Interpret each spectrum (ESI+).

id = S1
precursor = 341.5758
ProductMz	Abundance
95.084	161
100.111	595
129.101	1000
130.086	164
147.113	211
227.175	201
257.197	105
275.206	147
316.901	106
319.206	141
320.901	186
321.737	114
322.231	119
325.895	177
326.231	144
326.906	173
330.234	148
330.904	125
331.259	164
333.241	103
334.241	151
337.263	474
Fragments with one fitting formula: 100.111 C6H14N+. RT = 407 s

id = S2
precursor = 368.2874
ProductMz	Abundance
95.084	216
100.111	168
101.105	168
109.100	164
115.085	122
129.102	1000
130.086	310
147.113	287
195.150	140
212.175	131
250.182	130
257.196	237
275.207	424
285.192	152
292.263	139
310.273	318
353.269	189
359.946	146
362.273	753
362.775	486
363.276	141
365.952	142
Fragments with one fitting formula: 115.085 C5H11N2O+, 101.105 C5H13N2+, 100.111 C6H14N+. RT = 404 s

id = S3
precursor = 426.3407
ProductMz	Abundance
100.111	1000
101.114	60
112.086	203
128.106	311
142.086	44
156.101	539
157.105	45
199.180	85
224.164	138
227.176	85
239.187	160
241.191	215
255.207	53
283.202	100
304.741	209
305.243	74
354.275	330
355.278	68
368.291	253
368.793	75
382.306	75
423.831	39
Fragments with one fitting formula: 100.111 C6H14N+. RT = 406 s

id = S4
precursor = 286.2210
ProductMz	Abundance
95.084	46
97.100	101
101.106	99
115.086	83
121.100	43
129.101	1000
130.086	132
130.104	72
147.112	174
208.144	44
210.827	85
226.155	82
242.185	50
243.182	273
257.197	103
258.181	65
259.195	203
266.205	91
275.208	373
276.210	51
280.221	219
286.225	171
Fragments with one fitting formula: 115.086 C5H11N2O+, 101.106 C5H13N2+, 97.100 C7H13+. RT = 395 s

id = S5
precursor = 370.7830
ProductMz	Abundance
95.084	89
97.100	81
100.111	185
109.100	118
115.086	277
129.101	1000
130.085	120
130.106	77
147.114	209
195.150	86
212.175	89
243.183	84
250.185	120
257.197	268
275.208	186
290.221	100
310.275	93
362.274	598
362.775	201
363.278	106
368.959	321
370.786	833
Fragments with one fitting formula: 115.086 C5H11N2O+, 100.111 C6H14N+, 97.100 C7H13+. RT = 409 s

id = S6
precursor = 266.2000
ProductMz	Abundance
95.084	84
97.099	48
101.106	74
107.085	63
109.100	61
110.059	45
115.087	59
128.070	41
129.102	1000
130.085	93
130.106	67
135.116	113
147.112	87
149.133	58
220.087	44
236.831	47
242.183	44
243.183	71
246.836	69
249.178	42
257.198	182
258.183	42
Fragments with one fitting formula: 115.087 C5H11N2O+, 101.106 C5H13N2+. RT = 392 s

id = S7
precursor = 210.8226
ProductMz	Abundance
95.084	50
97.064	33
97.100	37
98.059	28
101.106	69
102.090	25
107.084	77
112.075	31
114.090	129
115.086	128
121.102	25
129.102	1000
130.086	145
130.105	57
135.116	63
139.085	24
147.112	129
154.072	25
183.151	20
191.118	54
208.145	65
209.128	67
Unknown. RT = 399 s

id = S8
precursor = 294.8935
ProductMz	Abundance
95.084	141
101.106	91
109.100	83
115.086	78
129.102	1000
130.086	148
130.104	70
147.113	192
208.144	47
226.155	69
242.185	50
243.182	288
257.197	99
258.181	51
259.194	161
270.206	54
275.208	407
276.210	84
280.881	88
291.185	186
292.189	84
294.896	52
Not annotated. RT = 414 s

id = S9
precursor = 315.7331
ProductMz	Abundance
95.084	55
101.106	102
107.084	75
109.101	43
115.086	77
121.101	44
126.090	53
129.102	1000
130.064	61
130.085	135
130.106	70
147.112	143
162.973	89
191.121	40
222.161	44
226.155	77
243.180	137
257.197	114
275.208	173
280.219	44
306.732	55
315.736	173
Fragments with one fitting formula: 115.086 C5H11N2O+, 101.106 C5H13N2+. RT = 397 s

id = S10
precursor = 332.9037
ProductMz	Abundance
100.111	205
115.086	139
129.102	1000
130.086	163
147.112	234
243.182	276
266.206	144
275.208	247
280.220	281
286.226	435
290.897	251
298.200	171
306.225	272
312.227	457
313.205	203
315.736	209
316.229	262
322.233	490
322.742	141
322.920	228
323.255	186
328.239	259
Fragments with one fitting formula: 115.086 C5H11N2O+, 100.111 C6H14N+. RT = 394 s

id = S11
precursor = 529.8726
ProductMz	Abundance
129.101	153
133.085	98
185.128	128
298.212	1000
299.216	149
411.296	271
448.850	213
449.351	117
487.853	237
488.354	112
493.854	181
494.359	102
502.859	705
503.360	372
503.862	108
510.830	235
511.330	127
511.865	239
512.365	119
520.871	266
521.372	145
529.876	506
Mass differences fit H2O to 511.865, HCN to 502.859, 2 H2O to 493.854. RT = 408 s

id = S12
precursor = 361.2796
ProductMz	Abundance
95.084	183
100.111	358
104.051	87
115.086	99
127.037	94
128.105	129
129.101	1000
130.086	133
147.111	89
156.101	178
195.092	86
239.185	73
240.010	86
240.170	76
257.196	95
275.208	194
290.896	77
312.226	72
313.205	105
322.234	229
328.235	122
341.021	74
Candidate ion formulas, none certain: C22H37N2O2+, score 0.09. Fragments with one fitting formula: 115.086 C5H11N2O+, 100.111 C6H14N+. RT = 393 s

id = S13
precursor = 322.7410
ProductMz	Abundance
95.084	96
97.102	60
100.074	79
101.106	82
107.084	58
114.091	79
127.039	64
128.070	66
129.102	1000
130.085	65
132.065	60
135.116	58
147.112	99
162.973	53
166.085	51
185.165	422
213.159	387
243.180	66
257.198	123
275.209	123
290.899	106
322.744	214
Fragments with one fitting formula: 101.106 C5H13N2+, 97.102 C7H13+. RT = 392 s

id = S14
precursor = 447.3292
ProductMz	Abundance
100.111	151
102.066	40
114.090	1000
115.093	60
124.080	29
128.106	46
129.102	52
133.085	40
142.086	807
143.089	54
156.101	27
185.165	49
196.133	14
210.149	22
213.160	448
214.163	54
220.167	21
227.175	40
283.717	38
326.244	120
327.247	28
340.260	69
[M+H]+ of C25H42N4O3; a weak lead is CNC(C(=O)NC(C(=O)N(C)C(C(=O)NCCc1ccccc1)C(C)C)C(C)C)C(C)C or something close to it. A better scan would help confirm this. RT = 403 s.
Candidates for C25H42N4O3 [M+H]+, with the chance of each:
- CNC(C(=O)NC(C(=O)N(C)C(C(=O)NCCc1ccccc1)C(C)C)C(C)C)C(C)C 0.32
- CC(C)C(N)C(=O)N(C)C(C(=O)N(C)C(C(=O)NCCc1ccccc1)C(C)C)C(C)C (in silico) 0.04
- something else 0.64
Annotated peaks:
- 100.111 C6H14N+
- 114.090 C6H12NO+
- 128.106 C7H14NO+
- 129.102 C6H13N2O+
- 142.086 C7H12NO2+
- 185.165 C10H21N2O+
- 213.160 C11H21N2O2+
- 227.175 C12H23N2O2+

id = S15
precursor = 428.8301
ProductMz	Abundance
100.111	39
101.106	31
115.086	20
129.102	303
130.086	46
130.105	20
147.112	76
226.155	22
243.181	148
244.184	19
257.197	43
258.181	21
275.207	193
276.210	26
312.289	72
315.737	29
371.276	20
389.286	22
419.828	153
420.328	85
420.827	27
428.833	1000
Fragments with one fitting formula: 115.086 C5H11N2O+, 101.106 C5H13N2+, 100.111 C6H14N+. RT = 396 s

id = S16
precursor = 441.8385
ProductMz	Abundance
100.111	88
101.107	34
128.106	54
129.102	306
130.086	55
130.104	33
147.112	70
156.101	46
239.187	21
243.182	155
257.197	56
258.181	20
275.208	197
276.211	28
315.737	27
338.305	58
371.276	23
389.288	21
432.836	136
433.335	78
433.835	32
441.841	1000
Fragments with one fitting formula: 101.107 C5H13N2+, 100.111 C6H14N+. RT = 413 s

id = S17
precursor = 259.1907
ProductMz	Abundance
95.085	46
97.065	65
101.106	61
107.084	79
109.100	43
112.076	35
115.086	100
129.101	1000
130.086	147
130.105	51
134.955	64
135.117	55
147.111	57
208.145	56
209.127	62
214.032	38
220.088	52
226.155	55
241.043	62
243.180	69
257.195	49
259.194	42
Fragments with one fitting formula: 101.106 C5H13N2+. RT = 398 s

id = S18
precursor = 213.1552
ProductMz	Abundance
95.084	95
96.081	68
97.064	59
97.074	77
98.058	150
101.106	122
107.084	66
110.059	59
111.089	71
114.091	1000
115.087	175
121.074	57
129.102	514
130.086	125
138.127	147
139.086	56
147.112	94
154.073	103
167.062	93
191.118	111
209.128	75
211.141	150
Fragments with one fitting formula: 101.106 C5H13N2+. RT = 401 s

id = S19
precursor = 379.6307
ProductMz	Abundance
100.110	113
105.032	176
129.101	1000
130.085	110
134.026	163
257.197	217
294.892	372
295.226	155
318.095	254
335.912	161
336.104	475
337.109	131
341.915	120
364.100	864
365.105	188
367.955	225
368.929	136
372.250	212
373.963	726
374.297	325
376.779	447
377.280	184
Fragments with one fitting formula: 100.110 C6H14N+. RT = 404 s

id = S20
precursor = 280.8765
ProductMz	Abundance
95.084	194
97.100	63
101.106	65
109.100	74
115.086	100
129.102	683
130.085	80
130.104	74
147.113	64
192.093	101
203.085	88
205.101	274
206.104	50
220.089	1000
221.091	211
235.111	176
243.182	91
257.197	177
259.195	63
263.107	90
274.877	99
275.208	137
No confident match or formula. RT = 414 s

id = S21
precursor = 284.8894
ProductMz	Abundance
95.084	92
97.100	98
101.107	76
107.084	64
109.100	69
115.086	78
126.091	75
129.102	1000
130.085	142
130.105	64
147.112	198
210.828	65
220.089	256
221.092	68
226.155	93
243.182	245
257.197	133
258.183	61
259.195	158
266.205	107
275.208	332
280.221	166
Unknown. RT = 391 s

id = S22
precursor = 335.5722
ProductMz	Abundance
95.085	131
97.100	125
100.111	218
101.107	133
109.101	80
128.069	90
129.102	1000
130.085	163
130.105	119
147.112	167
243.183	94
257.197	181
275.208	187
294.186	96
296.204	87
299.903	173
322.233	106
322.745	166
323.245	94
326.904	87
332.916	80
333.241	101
Fragments with one fitting formula: 101.107 C5H13N2+, 100.111 C6H14N+, 97.100 C7H13+. RT = 409 s

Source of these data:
Source: Photorhabdus or Xenorhabdus
MS platform: impact
Preparation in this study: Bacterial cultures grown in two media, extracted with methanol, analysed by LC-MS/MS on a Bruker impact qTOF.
Method: Bruker impact qTOF LC-MS/MS
Material: bacterial culture extract
Extract: methanol
Project: PhotoXeno Thai screen
